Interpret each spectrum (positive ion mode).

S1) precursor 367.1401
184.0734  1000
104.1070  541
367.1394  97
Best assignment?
Possibly a dimer of the ion at 184.0734. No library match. Ranked ion formulas (unconfirmed): C19H19N4O4+, score 0.36. Fragments with one fitting formula: 104.1070 C5H14NO+.

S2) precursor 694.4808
387.2904  1000 C25H39O3+
308.1984  437 C14H31NO4P+
184.0730  102 C5H15NO4P+
652.6551  101
106.9305  99
309.8465  98
390.1366  97
440.9497  96
130.9076  93
145.0997  89
Best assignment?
Likely the lipid PE 34:4 (C39H70NO8P, [M+H-H2O]+).

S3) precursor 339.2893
339.2891  1000 C21H39O3+ precursor
322.3186  230
83.0856  224 C6H11+
97.1012  206 C7H13+
95.0855  185 C7H11+
69.0701  161 C5H9+
304.3083  148
81.0700  142 C6H9+
135.1167  139 C10H15+
57.0703  109 C4H9+
111.1168  108 C8H15+
121.1013  107 C9H13+
109.1014  104 C8H13+
71.0858  83 C5H11+
149.1328  76 C11H17+ (C10H22O3 lost)
67.0545  66 C5H7+
265.2520  66 C18H33O+ (C3H6O2 lost)
57.0338  64 C3H5O+
Best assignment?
Composition C21H39O3+; not identified further. Class: Glycerolipids.

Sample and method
Organism or sample type: Homo sapiens
Mass spectrometer: Thermo Q Exactive Orbitrap
Material: LNCaP AI cells
Method: positive polarity, reversed-phase C18
Strain: LNCaP AI
Extract: butanol-methanol (1:1)
Run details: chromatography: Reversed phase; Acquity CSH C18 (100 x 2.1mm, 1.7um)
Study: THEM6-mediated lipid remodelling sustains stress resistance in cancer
